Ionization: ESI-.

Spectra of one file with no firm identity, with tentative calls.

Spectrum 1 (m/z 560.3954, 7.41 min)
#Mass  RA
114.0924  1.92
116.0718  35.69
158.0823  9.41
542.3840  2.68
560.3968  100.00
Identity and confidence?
Ion formula probably C33H54NO6-.
Assigned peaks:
- 560.3968: C33H54NO6- precursor
- 542.3840: C33H52NO5- (H2O lost)
- 158.0823: C7H12NO3-
- 116.0718: C5H10NO2-
- 114.0924: C6H12NO-

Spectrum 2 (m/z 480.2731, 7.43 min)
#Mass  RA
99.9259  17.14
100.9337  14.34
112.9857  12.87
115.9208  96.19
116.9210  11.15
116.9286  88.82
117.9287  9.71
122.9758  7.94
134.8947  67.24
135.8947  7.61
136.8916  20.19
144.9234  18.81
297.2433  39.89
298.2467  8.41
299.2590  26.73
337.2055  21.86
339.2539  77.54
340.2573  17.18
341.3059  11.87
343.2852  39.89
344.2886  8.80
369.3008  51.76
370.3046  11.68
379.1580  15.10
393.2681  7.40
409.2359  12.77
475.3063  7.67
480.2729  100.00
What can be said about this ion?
Composition C22H43NO8P-; not identified further. This scan alone may not settle the call. Some main peaks are unassigned, so the spectrum may be mixed.

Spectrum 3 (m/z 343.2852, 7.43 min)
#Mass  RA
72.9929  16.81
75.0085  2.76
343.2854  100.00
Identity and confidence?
Likely formula C20H40O4 ([M-H]-, ion C20H39O4-).
Assigned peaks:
- 343.2854: C20H39O4- precursor
- 75.0085: C2H3O3-
- 72.9929: C2HO3-
Possible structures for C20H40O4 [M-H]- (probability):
- 2,3-dihydroxy-3,7,11,15-tetramethylhexadecanoic acid, CC(C)CCCC(C)CCCC(C)CCCC(C)(O)C(O)C(=O)O 16%
- 2,3-dihydroxyicosanoic acid, CCCCCCCCCCCCCCCCCC(O)C(O)C(=O)O 13%
- CCCCCCCCCCCCCCCCCCOOCC(=O)O (in silico) 5%
- 2-(2,4-dibutyl-1-hydroxydecoxy)acetic acid, CCCCCCC(CCCC)CC(CCCC)C(O)OCC(=O)O 4%
- not listed 62%

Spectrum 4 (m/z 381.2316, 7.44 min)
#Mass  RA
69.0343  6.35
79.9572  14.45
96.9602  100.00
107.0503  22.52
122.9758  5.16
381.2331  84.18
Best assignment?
Tentatively 2-(2-tetradecoxyethoxy)ethyl hydrogen sulfate, CCCCCCCCCCCCCCOCCOCCOS(=O)(=O)O or a related isomer (C18H38O6S, [M-H]-). Class: Organic sulfuric acids and derivatives.
Assigned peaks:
- 381.2331: C18H37O6S- precursor
- 122.9758: C2H3O4S-
- 107.0503: C7H7O-
- 96.9602: HO4S-
- 69.0343: C4H5O-
Possible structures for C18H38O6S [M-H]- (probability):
- 2-(2-tetradecoxyethoxy)ethyl hydrogen sulfate, CCCCCCCCCCCCCCOCCOCCOS(=O)(=O)O 58%
- not listed 42%

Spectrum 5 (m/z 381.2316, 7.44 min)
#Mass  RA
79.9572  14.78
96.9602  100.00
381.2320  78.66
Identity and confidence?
Tentatively 2-(2-tetradecoxyethoxy)ethyl hydrogen sulfate, CCCCCCCCCCCCCCOCCOCCOS(=O)(=O)O or a related isomer (C18H38O6S, [M-H]-).
Assigned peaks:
- 381.2320: C18H37O6S- precursor
- 96.9602: HO4S-
Possible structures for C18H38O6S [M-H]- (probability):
- 2-(2-tetradecoxyethoxy)ethyl hydrogen sulfate, CCCCCCCCCCCCCCOCCOCCOS(=O)(=O)O 60%
- not listed 40%

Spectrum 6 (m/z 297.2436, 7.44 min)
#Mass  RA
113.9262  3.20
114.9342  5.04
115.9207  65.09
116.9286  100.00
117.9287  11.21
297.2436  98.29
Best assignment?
Ion formula probably C18H33O3-. May be an in-source fragment. Some main peaks are unassigned, so the spectrum may be mixed.

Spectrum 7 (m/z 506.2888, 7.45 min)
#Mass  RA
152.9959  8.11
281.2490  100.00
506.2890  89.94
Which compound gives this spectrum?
Likely formula C24H46NO8P ([M-H]-, ion C24H45NO8P-).
Assigned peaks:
- 506.2890: C24H45NO8P- precursor
- 281.2490: C18H33O2-
- 152.9959: C3H6O5P-
Possible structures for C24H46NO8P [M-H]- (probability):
- CCCCCCCCC=CCCCCCCCC(=O)OCC(O)COP(=O)(O)OCCNC=O (in silico) 13%
- CCCCCCCCC=CCCCCCCCC(=O)OCC(C)OP(=O)(O)OCC(N)C(=O)O 6%
- not listed 81%

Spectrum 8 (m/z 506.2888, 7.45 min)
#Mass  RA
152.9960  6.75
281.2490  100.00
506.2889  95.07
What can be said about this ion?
Likely formula C24H46NO8P ([M-H]-, ion C24H45NO8P-). Class: Glycerophospholipids.
Assigned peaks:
- 506.2889: C24H45NO8P- precursor
- 281.2490: C18H33O2-
- 152.9960: C3H6O5P-
Possible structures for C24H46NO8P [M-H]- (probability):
- CCCCCCCCC=CCCCCCCCC(=O)OCC(O)COP(=O)(O)OCCNC=O (in silico) 7%
- CCCCCCCCC=CCCCCCCCC(=O)OCC(C)OP(=O)(O)OCC(N)C(=O)O 4%
- not listed 89%

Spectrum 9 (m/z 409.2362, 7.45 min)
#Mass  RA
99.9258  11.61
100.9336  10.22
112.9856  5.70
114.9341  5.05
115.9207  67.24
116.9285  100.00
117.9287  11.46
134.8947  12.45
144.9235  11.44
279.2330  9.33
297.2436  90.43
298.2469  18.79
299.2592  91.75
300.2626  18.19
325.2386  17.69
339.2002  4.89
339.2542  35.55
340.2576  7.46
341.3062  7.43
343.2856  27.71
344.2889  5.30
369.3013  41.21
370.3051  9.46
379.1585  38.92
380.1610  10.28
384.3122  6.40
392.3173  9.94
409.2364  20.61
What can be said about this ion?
Composition C19H38O7P-; not identified further. This scan alone may not settle the call. Some main peaks are unassigned, so the spectrum may be mixed.

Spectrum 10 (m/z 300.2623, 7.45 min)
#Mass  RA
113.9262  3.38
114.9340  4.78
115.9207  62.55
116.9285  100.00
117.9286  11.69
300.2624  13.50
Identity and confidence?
Composition C18H35O3-; not identified further. The selected precursor is its M+1 isotope peak.

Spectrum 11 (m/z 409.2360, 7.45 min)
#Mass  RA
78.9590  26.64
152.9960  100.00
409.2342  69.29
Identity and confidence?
Probably LPA 16:0, C19H39O7P, as [M-H]-.
Assigned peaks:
- 409.2342: C19H38O7P- precursor
- 152.9960: C3H6O5P-
- 78.9590: O3P-

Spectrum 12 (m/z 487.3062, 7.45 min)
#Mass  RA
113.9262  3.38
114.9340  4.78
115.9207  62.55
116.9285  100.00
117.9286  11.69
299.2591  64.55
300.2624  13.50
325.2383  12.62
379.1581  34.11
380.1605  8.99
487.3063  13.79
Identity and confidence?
Composition C29H43O6-; not identified further. This scan alone may not settle the call. Some main peaks are unassigned, so the spectrum may be mixed.

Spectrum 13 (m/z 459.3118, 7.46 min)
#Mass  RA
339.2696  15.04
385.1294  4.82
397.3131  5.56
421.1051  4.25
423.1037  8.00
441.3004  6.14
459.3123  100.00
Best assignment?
Likely formula C28H44O5 ([M-H]-, ion C28H43O5-).

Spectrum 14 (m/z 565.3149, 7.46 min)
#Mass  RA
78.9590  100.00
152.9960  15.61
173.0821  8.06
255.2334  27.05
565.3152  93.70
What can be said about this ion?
Tentatively the lipid PA 24:1;O2 (C27H51O10P, [M-H]-).
Assigned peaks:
- 565.3152: C27H50O10P- precursor
- 255.2334: C16H31O2-
- 173.0821: C8H13O4-
- 152.9960: C3H6O5P-
- 78.9590: O3P-

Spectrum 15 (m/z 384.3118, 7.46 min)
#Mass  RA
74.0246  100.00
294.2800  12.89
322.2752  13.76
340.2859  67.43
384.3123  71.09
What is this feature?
[M-H]- of C22H43NO4; probably 3-hydroxy-2-(octadecanoylamino)butanoic acid, CCCCCCCCCCCCCCCCCC(=O)NC(C(=O)O)C(C)O or a near isomer.
Assigned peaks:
- 384.3123: C22H42NO4- precursor
- 340.2859: C20H38NO3- (C2H4O lost)
- 322.2752: C20H36NO2- (C2H6O2 lost)
- 294.2800: C19H36NO- (C3H6O3 lost)
- 74.0246: C2H4NO2-
Possible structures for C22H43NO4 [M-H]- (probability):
- 3-hydroxy-2-(octadecanoylamino)butanoic acid, CCCCCCCCCCCCCCCCCC(=O)NC(C(=O)O)C(C)O 83%
- not listed 17%

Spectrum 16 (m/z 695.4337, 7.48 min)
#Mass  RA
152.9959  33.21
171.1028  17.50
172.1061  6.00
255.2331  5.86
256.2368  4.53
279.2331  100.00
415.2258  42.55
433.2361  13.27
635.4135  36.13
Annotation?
Tentatively the lipid PC 25:1;O (C33H64NO9P, [M+HCOO]-). The selected precursor is its M+1 isotope peak.

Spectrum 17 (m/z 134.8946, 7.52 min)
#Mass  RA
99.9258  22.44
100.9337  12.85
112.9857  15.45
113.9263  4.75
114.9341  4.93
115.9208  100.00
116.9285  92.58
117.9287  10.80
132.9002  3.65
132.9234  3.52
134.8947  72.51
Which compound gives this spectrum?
Reads as inorganic or metal-containing ion.

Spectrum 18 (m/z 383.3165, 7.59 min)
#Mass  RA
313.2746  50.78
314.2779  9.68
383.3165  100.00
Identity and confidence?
Likely formula C23H44O4 ([M-H]-, ion C23H43O4-). Class: Fatty Acyls.
Assigned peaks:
- 383.3165: C23H43O4- precursor
- 313.2746: C19H37O3- (C4H6O lost)

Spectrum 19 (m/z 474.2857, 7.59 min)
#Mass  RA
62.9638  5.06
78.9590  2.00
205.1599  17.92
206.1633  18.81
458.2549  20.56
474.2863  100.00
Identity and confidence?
Composition C28H42O4P-; not identified further. The selected precursor is its M+1 isotope peak.
